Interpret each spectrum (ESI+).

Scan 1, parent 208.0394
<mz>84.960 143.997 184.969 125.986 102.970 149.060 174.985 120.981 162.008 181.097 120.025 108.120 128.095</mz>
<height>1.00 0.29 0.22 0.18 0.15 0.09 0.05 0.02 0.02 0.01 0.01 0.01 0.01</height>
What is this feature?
Reads as calcium adduct ion (CaC7H10N3O2+). tR 1.2 min.

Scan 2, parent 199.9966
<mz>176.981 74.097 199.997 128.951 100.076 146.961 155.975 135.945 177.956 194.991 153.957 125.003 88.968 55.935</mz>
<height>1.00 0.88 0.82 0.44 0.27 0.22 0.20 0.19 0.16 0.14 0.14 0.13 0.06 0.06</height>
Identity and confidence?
Reads as inorganic or metal-containing ion. tR 1.1 min.

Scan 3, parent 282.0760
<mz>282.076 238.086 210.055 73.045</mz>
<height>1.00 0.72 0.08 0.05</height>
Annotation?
Precursor loses CO2 to 238.086. Tentative composition C16H12NO4+. tR 0.8 min.

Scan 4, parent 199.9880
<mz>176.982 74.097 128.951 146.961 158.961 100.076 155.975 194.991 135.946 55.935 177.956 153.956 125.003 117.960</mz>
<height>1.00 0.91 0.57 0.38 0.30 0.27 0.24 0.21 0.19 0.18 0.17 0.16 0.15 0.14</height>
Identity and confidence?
Reads as inorganic or metal-containing ion. tR 1.1 min.

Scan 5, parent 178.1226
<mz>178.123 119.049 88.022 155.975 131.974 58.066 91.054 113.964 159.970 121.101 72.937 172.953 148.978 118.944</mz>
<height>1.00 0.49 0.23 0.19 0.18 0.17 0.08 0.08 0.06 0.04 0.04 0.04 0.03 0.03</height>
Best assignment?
Precursor loses C3H9N to 119.049. Fragment formulas: 119.049 C8H7O+, 58.066 C3H8N+. The ion is C11H16NO+. tR 1.1 min.

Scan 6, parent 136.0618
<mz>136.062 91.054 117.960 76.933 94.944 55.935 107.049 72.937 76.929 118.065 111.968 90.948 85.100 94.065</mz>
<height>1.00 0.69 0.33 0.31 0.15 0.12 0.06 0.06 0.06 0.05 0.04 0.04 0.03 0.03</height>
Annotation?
Tentative composition C5H6N5+. tR 0.9 min.

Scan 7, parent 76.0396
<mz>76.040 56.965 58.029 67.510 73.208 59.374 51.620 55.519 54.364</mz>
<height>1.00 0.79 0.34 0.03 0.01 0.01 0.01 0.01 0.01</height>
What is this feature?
Precursor loses H2O to 58.029. The ion is C2H6NO2+. tR 1.2 min.

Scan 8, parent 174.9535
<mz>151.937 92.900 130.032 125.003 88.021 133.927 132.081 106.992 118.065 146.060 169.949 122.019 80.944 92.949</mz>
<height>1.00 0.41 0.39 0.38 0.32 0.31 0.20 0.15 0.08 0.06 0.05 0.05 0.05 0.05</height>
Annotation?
Reads as inorganic or metal-containing ion. tR 1.0 min.

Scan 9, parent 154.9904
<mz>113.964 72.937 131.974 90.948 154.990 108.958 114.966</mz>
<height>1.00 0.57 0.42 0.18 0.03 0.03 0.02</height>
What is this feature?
Reads as inorganic or metal-containing ion. tR 1.1 min.

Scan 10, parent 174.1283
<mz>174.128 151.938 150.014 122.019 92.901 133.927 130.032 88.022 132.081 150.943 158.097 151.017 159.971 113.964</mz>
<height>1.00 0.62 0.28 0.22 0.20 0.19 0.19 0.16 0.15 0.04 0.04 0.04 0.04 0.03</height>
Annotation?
Precursor loses C3H6 to 132.081. Fragments with one fitting formula: 158.097 C11H12N+, 132.081 C9H10N+. tR 1.0 min.

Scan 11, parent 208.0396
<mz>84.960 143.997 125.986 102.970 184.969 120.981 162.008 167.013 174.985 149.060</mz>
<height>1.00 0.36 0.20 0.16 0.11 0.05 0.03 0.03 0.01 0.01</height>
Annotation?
Reads as calcium adduct ion (CaC7H10N3O2+). tR 0.6 min.

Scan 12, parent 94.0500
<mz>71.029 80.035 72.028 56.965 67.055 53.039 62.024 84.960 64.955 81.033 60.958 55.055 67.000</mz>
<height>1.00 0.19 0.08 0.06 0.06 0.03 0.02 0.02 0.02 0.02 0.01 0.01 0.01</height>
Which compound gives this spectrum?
Tentative composition C2H8NO3+. Another ion of the same compound would help confirm this. Some main peaks are unassigned, so the spectrum may be mixed. tR 1.1 min.

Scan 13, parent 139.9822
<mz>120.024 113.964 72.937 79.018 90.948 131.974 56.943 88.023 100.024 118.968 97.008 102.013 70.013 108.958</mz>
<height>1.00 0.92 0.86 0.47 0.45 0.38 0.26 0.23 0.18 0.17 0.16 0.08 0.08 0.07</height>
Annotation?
Reads as inorganic or metal-containing ion. tR 0.7 min.

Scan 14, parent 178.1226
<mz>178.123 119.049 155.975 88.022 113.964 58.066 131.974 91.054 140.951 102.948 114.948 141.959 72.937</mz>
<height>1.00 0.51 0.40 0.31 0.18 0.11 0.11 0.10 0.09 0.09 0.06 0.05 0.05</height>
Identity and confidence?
Precursor loses C3H9N to 119.049. The ion is C11H16NO+. tR 0.6 min.

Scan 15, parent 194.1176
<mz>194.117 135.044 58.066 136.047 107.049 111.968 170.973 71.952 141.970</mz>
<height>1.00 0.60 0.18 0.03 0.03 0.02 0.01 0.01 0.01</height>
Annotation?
Precursor loses C3H9N to 135.044. Peaks explained: 135.044 C8H7O2+, 107.049 C7H7O+, 58.066 C3H8N+. C11H16NO2+; most likely C11H16NO2 as [M]+. No structure assigned. tR 1.1 min.
Possible structures for C11H16NO2 [M]+ (probability): 57% (4-carboxyphenyl)methyl-trimethylazanium, C[N+](C)(C)Cc1ccc(C(=O)O)cc1; 6% (3-carboxyphenyl)methyl-trimethylazanium, C[N+](C)(C)Cc1cccc(C(=O)O)c1; 37% not listed

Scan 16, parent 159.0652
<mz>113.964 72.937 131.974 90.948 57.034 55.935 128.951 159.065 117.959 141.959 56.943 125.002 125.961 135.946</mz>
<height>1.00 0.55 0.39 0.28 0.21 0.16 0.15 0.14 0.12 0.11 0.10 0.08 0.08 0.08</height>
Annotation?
Tentative composition C7H11O4+. Possibly formed in the source. Some main peaks are unassigned, so the spectrum may be mixed. tR 1.1 min.

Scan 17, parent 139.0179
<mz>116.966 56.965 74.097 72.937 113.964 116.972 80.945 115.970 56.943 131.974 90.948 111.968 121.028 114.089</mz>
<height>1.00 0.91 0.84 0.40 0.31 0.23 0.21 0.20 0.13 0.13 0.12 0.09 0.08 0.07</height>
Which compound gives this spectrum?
Reads as inorganic or metal-containing ion. tR 0.9 min.

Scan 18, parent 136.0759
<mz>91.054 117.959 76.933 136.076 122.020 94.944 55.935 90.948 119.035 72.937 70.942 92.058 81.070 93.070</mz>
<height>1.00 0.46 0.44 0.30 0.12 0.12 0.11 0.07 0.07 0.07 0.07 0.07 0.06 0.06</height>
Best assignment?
Precursor loses CH3NO to 91.054. The ion is C8H10NO+. This scan alone may not settle the call. tR 0.6 min.

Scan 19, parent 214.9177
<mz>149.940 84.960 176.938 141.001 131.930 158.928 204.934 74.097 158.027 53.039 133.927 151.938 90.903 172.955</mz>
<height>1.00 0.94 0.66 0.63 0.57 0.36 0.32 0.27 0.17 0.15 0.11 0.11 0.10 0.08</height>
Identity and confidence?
Reads as inorganic or metal-containing ion. tR 1.2 min.

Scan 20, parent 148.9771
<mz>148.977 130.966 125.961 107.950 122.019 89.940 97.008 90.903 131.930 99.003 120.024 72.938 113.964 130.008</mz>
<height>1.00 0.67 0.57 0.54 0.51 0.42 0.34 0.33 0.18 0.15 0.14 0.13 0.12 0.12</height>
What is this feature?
Reads as inorganic or metal-containing ion. tR 0.8 min.

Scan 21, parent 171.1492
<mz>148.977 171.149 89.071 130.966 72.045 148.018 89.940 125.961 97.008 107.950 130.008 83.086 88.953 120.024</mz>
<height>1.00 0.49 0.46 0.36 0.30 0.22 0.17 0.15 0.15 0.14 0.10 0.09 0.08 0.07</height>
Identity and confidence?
Tentative composition C9H19N2O+. Some main peaks are unassigned, so the spectrum may be mixed. tR 1.1 min.

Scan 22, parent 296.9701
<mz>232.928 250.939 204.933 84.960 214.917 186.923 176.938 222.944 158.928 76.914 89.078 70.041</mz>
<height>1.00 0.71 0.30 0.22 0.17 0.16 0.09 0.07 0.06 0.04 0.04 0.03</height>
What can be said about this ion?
Reads as inorganic or metal-containing ion. tR 0.7 min.

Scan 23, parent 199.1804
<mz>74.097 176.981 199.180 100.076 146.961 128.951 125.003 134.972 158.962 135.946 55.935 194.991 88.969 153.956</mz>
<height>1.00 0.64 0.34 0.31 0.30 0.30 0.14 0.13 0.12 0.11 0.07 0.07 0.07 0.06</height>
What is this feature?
Main product ions: 100.076 C5H10NO+, 74.097 C4H12N+. C11H23N2O+; most likely C11H22N2O as [M+H]+. No structure assigned. Some main peaks are unassigned, so the spectrum may be mixed. tR 0.7 min.

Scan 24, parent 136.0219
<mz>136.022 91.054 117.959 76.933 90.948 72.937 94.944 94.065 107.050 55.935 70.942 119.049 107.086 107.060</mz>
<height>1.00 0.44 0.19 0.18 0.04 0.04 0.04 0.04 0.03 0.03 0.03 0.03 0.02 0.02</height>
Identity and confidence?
Reads as inorganic or metal-containing ion. tR 0.9 min.

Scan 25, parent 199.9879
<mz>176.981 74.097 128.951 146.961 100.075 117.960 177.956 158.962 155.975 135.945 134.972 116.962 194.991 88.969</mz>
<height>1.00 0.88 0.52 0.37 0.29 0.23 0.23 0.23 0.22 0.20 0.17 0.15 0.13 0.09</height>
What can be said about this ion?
Reads as inorganic or metal-containing ion. tR 0.6 min.

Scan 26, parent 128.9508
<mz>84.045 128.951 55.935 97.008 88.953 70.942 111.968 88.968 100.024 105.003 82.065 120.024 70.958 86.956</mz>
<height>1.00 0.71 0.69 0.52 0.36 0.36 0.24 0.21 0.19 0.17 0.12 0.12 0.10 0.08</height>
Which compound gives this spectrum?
Reads as inorganic or metal-containing ion. tR 0.7 min.

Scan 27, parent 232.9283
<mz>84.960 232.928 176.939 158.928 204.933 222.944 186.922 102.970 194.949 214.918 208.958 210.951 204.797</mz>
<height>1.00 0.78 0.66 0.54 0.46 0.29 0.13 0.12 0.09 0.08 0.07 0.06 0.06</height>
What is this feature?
Reads as inorganic or metal-containing ion. tR 0.8 min.

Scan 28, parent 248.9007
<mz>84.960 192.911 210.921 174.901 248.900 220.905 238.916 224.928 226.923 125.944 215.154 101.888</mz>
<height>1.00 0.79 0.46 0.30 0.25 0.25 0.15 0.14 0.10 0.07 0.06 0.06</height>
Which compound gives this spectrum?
Reads as inorganic or metal-containing ion. tR 0.9 min.

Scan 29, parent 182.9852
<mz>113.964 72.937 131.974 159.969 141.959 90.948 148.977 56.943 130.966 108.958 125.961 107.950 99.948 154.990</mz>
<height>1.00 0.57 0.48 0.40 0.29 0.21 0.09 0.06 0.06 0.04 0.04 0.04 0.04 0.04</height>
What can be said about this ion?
Reads as inorganic or metal-containing ion. tR 1.1 min.

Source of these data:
Instrument: Q Exactive
Preparation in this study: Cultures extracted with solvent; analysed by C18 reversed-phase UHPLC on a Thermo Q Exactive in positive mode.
Run type: standard
Method: C18 RP-UHPLC positive, Q Exactive
Study: cheese cultures - Jan 2018
Repository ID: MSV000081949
